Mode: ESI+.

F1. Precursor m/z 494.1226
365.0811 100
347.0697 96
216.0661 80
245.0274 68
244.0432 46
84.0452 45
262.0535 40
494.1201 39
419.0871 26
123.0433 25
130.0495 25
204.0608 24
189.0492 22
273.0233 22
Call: Tentative composition C21H24N3O9S+. (p = 0.55). RT 432 s.
Peaks: 494.1201 C21H24N3O9S+ (precursor); 365.0811 C19H15N3O3S+•; 347.0697 C16H15N2O5S+; 273.0233 C10H9O9+; 262.0535 C13H12NO3S+; 245.0274 C7H7N3O7+•; 244.0432 C13H10NO2S+; 204.0608 C6H10N3O5+; 189.0492 C6H9N2O5+; 130.0495 C5H8NO3+; 123.0433 C7H7O2+
Possible structures for C21H23N3O9S [M+H]+ (probability): CC1=C(SCC(NC(=O)CCC(N)C(=O)O)C(=O)NCC(=O)O)C(=O)c2c(O)cccc2C1=O, p=12%; other, p=88%

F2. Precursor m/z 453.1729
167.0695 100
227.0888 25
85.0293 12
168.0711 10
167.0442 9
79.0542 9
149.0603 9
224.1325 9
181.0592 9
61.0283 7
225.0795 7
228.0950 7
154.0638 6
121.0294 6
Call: Tentative composition C22H29O10+. This scan alone may not settle the call. (p = 0.75). RT 436 s.
Peaks: 167.0695 C9H11O3+; 149.0603 C9H9O2+; 79.0542 C6H7+; 61.0283 C2H5O2+
Possible structures for C22H28O10 [M+H]+ (probability): COC1=CC2(C=C(OC)C1=O)C(CO)C(c1cc(OC)c(O)c(OC)c1)OC2C(O)CO, p=17%; COc1cc(CCCc2c(O)cc(OC3OC(CO)C(O)C(O)C3O)cc2O)ccc1O, p=5%; other, p=78%

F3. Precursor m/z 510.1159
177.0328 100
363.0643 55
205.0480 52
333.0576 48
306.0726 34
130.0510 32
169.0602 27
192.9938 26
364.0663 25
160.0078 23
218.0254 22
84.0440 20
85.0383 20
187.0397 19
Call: By mass alone: 169.0602 C7H9N2O3+, 84.0440 C4H6NO+. RT 437 s.

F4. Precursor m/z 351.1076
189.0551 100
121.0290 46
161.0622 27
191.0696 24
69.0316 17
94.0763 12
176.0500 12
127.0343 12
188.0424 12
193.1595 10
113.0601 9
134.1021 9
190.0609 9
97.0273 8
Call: Tentative composition C17H19O8+. This scan alone may not settle the call. (p = 0.69). RT 437 s.
Peaks: 191.0696 C11H11O3+; 189.0551 C11H9O3+; 121.0290 C7H5O2+; 113.0601 C6H9O2+; 97.0273 C5H5O2+

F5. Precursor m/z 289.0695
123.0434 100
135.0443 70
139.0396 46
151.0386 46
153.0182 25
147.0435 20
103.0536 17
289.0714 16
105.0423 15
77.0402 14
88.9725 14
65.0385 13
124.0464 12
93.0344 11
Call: The ion is C15H13O6+. This scan alone may not settle the call. (p = 0.97). RT 424 s.
Peaks: 289.0714 C15H13O6+ (precursor); 153.0182 C7H5O4+; 151.0386 C8H7O3+; 147.0435 C9H7O2+; 139.0396 C7H7O3+; 135.0443 C8H7O2+; 123.0434 C7H7O2+; 103.0536 C8H7+; 65.0385 C5H5+

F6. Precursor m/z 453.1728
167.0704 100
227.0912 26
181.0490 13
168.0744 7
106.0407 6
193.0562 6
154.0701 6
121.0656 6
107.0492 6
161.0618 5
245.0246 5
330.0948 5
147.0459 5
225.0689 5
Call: Tentative composition C22H29O10+. This scan alone may not settle the call. (p = 0.75). RT 438 s.
Peaks: 227.0912 C11H15O5+; 181.0490 C9H9O4+; 167.0704 C9H11O3+; 107.0492 C7H7O+
Possible structures for C22H28O10 [M+H]+ (probability): COC1=CC2(C=C(OC)C1=O)C(CO)C(c1cc(OC)c(O)c(OC)c1)OC2C(O)CO, p=17%; COc1cc(CCCc2c(O)cc(OC3OC(CO)C(O)C(O)C3O)cc2O)ccc1O, p=5%; other, p=78%

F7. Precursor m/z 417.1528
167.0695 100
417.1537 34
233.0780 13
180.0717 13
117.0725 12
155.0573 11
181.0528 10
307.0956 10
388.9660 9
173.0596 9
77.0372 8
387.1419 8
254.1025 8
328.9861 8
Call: Likely formula C22H24O8 ([M+H]+, ion C22H25O8+). This scan alone may not settle the call. (p = 0.72). RT 430 s.
Peaks: 417.1537 C22H25O8+ (precursor); 387.1419 C21H23O7+; 307.0956 C19H15O4+; 173.0596 C11H9O2+; 167.0695 C9H11O3+

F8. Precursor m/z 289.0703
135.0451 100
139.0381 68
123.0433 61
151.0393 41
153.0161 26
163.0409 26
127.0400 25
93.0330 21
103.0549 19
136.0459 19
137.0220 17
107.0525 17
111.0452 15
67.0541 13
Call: The ion is C15H13O6+. This scan alone may not settle the call. (p = 0.98). RT 426 s.
Peaks: 151.0393 C8H7O3+; 139.0381 C7H7O3+; 137.0220 C7H5O3+; 123.0433 C7H7O2+; 103.0549 C8H7+; 93.0330 C6H5O+; 67.0541 C5H7+
Possible structures (probability): Epigallocatechin, Oc1cc(O)c2c(c1)OC(c1cc(O)c(O)c(O)c1)C(O)C2 as [M+H-H2O]+, p=30%; O=C1c2cc(O)cc(O)c2OCC1c1ccc(O)c(O)c1 as [M+H]+, p=11%; O=C1C=CC(C2Oc3cc(O)cc(O)c3CC2O)=CC1=O as [M+H]+, p=11%; other, p=48%

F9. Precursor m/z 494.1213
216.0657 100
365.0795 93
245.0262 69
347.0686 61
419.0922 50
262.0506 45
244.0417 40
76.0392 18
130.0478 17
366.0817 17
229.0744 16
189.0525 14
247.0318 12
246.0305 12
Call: Tentative composition C21H24N3O9S+. (p = 0.55). RT 438 s.
Peaks: 365.0795 C16H17N2O6S+; 347.0686 C16H15N2O5S+; 262.0506 C10H14O6S+•; 245.0262 C13H9O3S+; 244.0417 C13H10NO2S+; 229.0744 C7H17O6S+; 216.0657 C12H10NO3+; 189.0525 C9H7N3O2+•; 76.0392 C2H6NO2+
Possible structures for C21H23N3O9S [M+H]+ (probability): CC1=C(SCC(NC(=O)CCC(N)C(=O)O)C(=O)NCC(=O)O)C(=O)c2c(O)cccc2C1=O, p=12%; other, p=88%

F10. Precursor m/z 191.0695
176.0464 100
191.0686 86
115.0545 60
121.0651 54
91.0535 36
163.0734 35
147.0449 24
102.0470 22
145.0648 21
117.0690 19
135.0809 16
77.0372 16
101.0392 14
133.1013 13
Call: Likely formula C11H10O3 ([M+H]+, ion C11H11O3+). This scan alone may not settle the call. (p = 0.92). RT 437 s.
Peaks: 191.0686 C11H11O3+ (precursor); 176.0464 C10H8O3+•; 145.0648 C10H9O+; 135.0809 C9H11O+; 121.0651 C8H9O+; 117.0690 C9H9+; 115.0545 C9H7+; 102.0470 C8H6+•; 101.0392 C8H5+; 91.0535 C7H7+

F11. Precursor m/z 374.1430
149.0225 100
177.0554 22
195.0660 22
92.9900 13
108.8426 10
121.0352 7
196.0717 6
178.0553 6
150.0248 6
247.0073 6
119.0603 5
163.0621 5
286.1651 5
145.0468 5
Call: Likely formula C16H20O9 ([M+NH4]+, ion C16H24NO9+). Likely class: Organooxygen compounds. This scan alone may not settle the call. (p = 0.93). RT 434 s.
Peaks: 286.1651 C14H24NO5+; 247.0073 C8H7O9+; 149.0225 C8H5O3+
Possible structures for C16H20O9 [M+NH4]+ (probability): CCOC(=O)c1ccccc1C(=O)OC1OC(CO)C(O)C(O)C1O (in silico), p=15%; other, p=85%

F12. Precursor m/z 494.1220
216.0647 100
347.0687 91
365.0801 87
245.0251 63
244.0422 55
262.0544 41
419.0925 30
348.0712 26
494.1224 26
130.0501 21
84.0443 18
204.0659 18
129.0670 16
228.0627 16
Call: Likely formula C21H23N3O9S ([M+H]+, ion C21H24N3O9S+). Likely class: Carboxylic acids and derivatives. (p = 0.78). RT 438 s.
Peaks: 494.1224 C21H24N3O9S+ (precursor); 365.0801 C16H17N2O6S+; 347.0687 C16H15N2O5S+; 262.0544 C9H12NO8+; 244.0422 C13H10NO2S+; 228.0627 C10H12O6+•; 204.0659 C11H10NO3+; 130.0501 C5H8NO3+; 84.0443 C4H6NO+
Possible structures for C21H23N3O9S [M+H]+ (probability): CC1=C(SCC(NC(=O)CCC(N)C(=O)O)C(=O)NCC(=O)O)C(=O)c2c(O)cccc2C1=O, p=50%; other, p=50%

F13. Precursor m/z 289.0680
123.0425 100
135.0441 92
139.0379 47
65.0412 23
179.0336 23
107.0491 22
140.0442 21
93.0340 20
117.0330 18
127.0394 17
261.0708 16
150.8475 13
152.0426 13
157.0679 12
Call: By mass alone: 127.0394 C6H7O3+, 107.0491 C7H7O+. RT 426 s.

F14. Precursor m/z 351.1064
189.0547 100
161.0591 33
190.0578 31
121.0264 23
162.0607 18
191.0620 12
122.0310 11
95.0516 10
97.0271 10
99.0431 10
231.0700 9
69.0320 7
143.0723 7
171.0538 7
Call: Tentative composition C17H19O8+. This scan alone may not settle the call. (p = 0.85). RT 433 s.
Peaks: 189.0547 C11H9O3+; 161.0591 C10H9O2+; 99.0431 C5H7O2+

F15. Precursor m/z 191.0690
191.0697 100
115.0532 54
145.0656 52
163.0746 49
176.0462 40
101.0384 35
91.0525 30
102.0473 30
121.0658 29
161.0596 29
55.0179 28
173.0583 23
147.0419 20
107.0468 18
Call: The ion is C11H11O3+. This scan alone may not settle the call. RT 437 s.

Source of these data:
Sample origin: Nepenthes x ventrata
MS platform: Bruker Daltonics maXis series
Study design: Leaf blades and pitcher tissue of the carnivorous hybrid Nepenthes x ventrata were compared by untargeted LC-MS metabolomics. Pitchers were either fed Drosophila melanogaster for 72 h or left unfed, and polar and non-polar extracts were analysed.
Treatment: fed Drosophila melanogaster
Method: concentrated injection, positive mode
Material: leaf blade
Time: 72 h
Extract: polar (methanol buffer)
Project: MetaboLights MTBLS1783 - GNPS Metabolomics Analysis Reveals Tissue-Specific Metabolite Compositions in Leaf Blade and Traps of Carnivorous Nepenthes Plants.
Keywords: GNPS Metabolomics MetaboLights
